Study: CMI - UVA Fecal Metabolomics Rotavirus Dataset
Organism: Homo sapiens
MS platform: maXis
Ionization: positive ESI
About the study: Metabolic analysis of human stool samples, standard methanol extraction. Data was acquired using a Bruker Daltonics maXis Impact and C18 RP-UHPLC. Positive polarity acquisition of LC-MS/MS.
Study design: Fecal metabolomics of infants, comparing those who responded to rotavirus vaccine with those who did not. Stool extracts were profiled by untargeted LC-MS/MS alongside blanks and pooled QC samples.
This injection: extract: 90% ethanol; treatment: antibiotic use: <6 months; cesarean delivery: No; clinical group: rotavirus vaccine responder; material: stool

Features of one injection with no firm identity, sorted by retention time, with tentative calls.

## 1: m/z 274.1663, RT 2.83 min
120.0807	100	C8H10N+ (loss of C5H14O5)
160.0606	85	C6H10NO4+ (loss of C7H14O)
166.0880	78
114.0552	44	C5H8NO2+ (loss of C8H16O3)
87.0443	31	C4H7O2+ (loss of C9H17NO3)
274.1667	30	C13H24NO5+ precursor
142.0517	28
86.0959	24	C5H12N+ (loss of C8H12O5)
231.1123	23
153.0908	19	C9H13O2+ (loss of C4H11NO3)
228.1570	16
128.1062	15	C7H14NO+ (loss of C6H10O4)
174.0789	13
112.0761	13	C6H10NO+ (loss of C7H14O4)
223.1401	13
230.1281	13
85.0277	12	C4H5O2+ (loss of C9H19NO3)
121.0650	12	C8H9O+ (loss of C5H15NO4)
202.0771	12
110.0727	12
181.0813	12
210.1182	11
174.0948	10
144.0819	10	C10H10N+ (loss of C3H14O5)
91.0557	10
141.0868	9
259.1299	9
143.1069	9	C8H15O2+ (loss of C5H9NO3)
161.0676	9
96.0674	9
141.0463	8
145.0551	8
155.0861	8	C12H11+ (loss of CH13NO5)
195.1130	8
157.9850	8
194.1453	8
Annotation: Likely formula C13H23NO5 ([M+H]+, ion C13H24NO5+). This scan alone may not settle the call. Confidence 0.76.

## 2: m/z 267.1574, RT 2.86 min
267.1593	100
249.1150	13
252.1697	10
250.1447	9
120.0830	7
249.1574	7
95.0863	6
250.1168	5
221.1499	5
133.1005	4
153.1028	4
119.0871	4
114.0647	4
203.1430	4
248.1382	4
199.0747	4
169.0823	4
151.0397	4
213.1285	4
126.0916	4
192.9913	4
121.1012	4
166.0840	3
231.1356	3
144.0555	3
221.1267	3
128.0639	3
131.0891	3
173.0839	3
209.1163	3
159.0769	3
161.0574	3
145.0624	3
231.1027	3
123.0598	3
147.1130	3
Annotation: Mass differences fit 2 H2O to 231.1356. Small ions: 147.1130 C6H15N2O2+, 144.0555 C8H6N3+, 121.1012 C9H13+, 95.0863 C7H11+. No formula scored well. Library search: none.

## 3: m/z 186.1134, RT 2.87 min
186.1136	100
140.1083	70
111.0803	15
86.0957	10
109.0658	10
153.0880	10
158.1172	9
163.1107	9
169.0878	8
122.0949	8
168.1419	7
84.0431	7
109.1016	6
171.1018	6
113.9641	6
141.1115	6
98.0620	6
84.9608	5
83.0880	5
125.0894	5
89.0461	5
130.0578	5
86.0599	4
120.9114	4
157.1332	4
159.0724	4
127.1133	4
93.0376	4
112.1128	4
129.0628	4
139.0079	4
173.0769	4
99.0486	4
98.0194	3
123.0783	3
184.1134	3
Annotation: Likely formula C9H15NO3 ([M+H]+, ion C9H16NO3+).

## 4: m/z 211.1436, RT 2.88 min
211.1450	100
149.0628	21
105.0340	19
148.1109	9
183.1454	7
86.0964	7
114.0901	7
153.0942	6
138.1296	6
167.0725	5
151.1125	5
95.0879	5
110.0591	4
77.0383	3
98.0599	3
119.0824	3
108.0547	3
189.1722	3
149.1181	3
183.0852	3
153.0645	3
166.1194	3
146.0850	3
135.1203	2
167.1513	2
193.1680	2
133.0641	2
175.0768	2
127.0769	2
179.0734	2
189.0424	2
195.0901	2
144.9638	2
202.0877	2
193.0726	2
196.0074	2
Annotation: Best ion formula, uncertain: C11H19N2O2+. This scan alone may not settle the call.

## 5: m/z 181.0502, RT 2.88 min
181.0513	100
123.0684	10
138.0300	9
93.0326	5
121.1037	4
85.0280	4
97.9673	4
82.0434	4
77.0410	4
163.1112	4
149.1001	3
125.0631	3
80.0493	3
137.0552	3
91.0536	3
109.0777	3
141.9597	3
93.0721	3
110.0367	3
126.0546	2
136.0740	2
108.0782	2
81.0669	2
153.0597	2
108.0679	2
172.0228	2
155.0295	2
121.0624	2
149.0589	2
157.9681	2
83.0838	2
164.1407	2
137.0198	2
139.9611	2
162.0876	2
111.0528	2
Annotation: Small ions: 138.0300 C5H4N3O2+, 91.0536 C7H7+, 85.0280 C4H5O2+. No formula scored well. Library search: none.

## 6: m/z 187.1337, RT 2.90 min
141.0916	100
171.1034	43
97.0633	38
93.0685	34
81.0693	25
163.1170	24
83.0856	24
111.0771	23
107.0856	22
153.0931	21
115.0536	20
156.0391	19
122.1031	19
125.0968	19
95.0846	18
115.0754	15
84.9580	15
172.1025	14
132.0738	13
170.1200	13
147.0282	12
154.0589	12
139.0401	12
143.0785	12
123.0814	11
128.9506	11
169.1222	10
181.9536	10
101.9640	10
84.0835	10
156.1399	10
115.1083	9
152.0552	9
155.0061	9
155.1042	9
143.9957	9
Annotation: Likely formula C10H18O3 ([M+H]+, ion C10H19O3+).

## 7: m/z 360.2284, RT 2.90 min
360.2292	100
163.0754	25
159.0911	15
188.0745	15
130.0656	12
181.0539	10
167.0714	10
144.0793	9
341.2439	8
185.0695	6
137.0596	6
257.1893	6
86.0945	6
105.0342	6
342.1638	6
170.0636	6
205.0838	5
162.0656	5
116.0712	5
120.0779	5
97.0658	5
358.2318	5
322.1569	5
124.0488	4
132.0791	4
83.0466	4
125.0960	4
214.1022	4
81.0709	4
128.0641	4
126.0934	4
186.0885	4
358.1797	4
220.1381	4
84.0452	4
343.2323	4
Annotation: Small ions: 162.0656 C8H8N3O+, 159.0911 C10H11N2+, 130.0656 C9H8N+, 116.0712 C5H10NO2+, 84.0452 C4H6NO+. No formula scored well. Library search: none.

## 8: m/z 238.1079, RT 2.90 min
120.0811	100	C8H10N+ (loss of C4H6O4)
192.1028	69	C11H14NO2+ (loss of CH2O2)
166.0873	20	C9H12NO2+ (loss of C3H4O2)
193.1054	8
121.0845	6
238.1079	4	C12H16NO4+ precursor
167.0907	4
134.0949	3
105.0336	3
Annotation: [M+H]+ of C12H15NO4; best candidate, uncertain: N-lactoyl-phenylalanine, CC(O)C(=O)NC(Cc1ccccc1)C(=O)O. Likely class: Carboxylic acids and derivatives. Confidence 0.59.
Candidates for C12H15NO4 [M+H]+, with the chance of each: N-lactoyl-phenylalanine, CC(O)C(=O)NC(Cc1ccccc1)C(=O)O (59%) | 3-hydroxypropionyl phenylalanine, O=C(CCO)NC(Cc1ccccc1)C(=O)O (7%) | none of these (34%)

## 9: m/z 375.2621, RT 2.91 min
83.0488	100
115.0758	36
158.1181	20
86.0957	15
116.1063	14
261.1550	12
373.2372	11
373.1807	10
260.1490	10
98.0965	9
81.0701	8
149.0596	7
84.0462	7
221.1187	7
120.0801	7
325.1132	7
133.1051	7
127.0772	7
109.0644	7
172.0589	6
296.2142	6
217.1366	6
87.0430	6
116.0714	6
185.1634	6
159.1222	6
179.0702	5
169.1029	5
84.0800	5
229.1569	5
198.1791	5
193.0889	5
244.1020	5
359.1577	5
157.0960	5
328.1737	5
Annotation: Small ions: 158.1181 C8H16NO2+, 116.0714 C5H10NO2+, 115.0758 C6H11O2+, 98.0965 C6H12N+, 81.0701 C6H9+. Formula candidates: C17H35N4O5+, score 0.12. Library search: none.

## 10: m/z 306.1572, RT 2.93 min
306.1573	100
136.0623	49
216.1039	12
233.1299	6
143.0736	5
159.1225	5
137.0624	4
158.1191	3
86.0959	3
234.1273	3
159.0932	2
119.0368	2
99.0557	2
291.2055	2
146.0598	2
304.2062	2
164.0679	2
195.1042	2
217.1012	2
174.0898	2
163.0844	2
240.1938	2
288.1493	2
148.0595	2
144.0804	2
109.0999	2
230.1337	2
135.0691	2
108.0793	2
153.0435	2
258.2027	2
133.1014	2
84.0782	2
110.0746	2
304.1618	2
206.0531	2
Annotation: Small ions: 86.0959 C5H12N+. No formula scored well. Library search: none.

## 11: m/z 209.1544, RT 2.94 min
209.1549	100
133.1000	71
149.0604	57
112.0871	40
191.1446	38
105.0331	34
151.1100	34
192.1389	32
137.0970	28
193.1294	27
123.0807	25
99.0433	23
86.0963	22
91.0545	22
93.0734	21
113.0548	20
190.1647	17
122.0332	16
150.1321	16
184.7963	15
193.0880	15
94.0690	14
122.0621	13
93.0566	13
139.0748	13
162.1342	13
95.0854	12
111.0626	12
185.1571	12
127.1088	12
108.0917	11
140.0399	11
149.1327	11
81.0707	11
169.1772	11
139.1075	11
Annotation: Mass differences fit H2O to 191.1446, C2H4O2 to 149.1327. Small ions: 149.1327 C11H17+, 137.0970 C9H13O+, 123.0807 C8H11O+, 95.0854 C7H11+, 91.0545 C7H7+, 86.0963 C5H12N+, 81.0707 C6H9+. No formula scored well. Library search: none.

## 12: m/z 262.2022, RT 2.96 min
227.1664	100
209.1542	94	C13H21O2+ (loss of 2 H2O + NH3)
127.1118	37	C8H15O+ (loss of C5H13NO3)
151.1138	29
85.0648	24	C5H9O+ (loss of C8H19NO3)
123.0807	21	C8H11O+ (loss of C5H17NO3)
99.0451	21	C5H7O2+ (loss of C8H21NO2)
109.1007	21	C8H13+ (loss of C5H15NO4)
133.1015	19	C10H13+ (loss of C3H15NO4)
227.1297	19
191.1424	14	C13H19O+ (loss of H9NO3)
125.0951	13
141.0928	12
210.1568	11
116.0712	10
107.0860	10	C8H11+ (loss of C5H17NO4)
95.0878	10
120.0818	10
218.1584	10
168.1399	9
119.0874	9
233.0795	9
93.0716	9
97.0669	8
137.0451	8
169.1203	8
171.1033	8
216.1452	7
153.0896	7
229.1735	7
149.1347	6
79.0534	6	C6H7+ (loss of C7H21NO4)
151.0695	5
99.0811	5	C6H11O+ (loss of C7H17NO3)
137.0928	5
101.0631	5
Annotation: Composition C13H28NO4+; not identified further. This scan alone may not settle the call. Confidence 0.95.

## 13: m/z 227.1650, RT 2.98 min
209.1557	100
127.1123	61	C8H15O+ (loss of C5H8O2)
109.1004	60	C8H13+ (loss of C5H10O3)
151.1142	44
227.1629	34	C13H23O3+ precursor
123.0799	26	C8H11O+ (loss of C5H12O2)
149.1337	25	C11H17+ (loss of C2H6O3)
191.1445	25
133.1023	19	C10H13+ (loss of C3H10O3)
169.1220	16	C10H17O2+ (loss of C3H6O)
210.1582	13
125.0950	13
149.0588	13
99.0805	13	C6H11O+ (loss of C7H12O2)
93.0691	12	C7H9+ (loss of C6H14O3)
85.0642	12	C5H9O+ (loss of C8H14O2)
119.0846	12
95.0853	11	C7H11+ (loss of C6H12O3)
99.0430	11
124.0821	11
127.0762	10	C7H11O2+ (loss of C6H12O)
111.0811	9	C7H11O+ (loss of C6H12O2)
105.0705	9	C8H9+ (loss of C5H14O3)
173.1309	9
121.1018	9	C9H13+ (loss of C4H10O3)
107.0857	8	C8H11+ (loss of C5H12O3)
97.0637	7
167.1431	7	C11H19O+ (loss of C2H4O2)
110.1079	7
135.0817	6
152.1194	6
192.1491	6
79.0554	6
128.1154	6
141.0893	5
95.0481	5
Annotation: Likely formula C13H22O3 ([M+H]+, ion C13H23O3+). This scan alone may not settle the call. Confidence 0.90.

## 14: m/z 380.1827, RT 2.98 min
248.1407	100
150.0662	20	C7H8N3O+
249.1412	13
149.0587	10	C7H7N3O+•
120.0821	4
Annotation: Likely CCCCCC(=O)Cc1cnc2ccn(C3OC(CO)C(O)C3O)c(=O)n12 (C18H25N3O6, [M+H]+). Likely class: Pyrimidine nucleosides. Confidence 0.75.
Candidates for C18H25N3O6 [M+H]+, with the chance of each: CCCCCC(=O)Cc1cnc2ccn(C3OC(CO)C(O)C3O)c(=O)n12 (75%) | none of these (25%)

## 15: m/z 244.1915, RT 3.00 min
198.1864	100	C12H24NO+ (loss of CH2O2)
244.1936	25	C13H26NO3+ precursor
199.1896	16
156.1390	5	C9H18NO+ (loss of C4H8O2)
142.1213	4
86.0953	3
Annotation: Composition C13H26NO3+; not identified further. This scan alone may not settle the call. Confidence 0.97.

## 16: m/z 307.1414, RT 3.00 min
307.1421	100	C14H19N4O4+ precursor
137.0457	52	C5H5N4O+ (loss of C9H14O3)
153.0406	9	C5H5N4O2+ (loss of C9H14O2)
99.0809	7	C6H11O+
110.0347	4	C4H4N3O+ (loss of C10H15NO3)
136.0162	3
305.1373	2
289.1289	2	C14H17N4O3+ (loss of H2O)
138.0475	2
305.1807	2
139.1141	2
84.0788	2
152.0561	2
192.0983	2
Annotation: Best ion formula, uncertain: C14H19N4O4+. Confidence 0.59.
Candidates for C14H18N4O4 [M+H]+, with the chance of each: CCCC(=O)C(O)C1CCC(n2cnc3c(=O)[nH]cnc32)O1 (9%) | CCCC(=O)OCC1CCC(n2cnc3c(=O)[nH]cnc32)O1 (7%) | CC(C)C(=O)OCC1CCC(n2cnc3c(=O)[nH]cnc32)O1 (6%) | CC1(C)OC2C(CO)CC(n3cnc4c(=O)[nH]cnc43)C2O1 (5%) | none of these (73%)
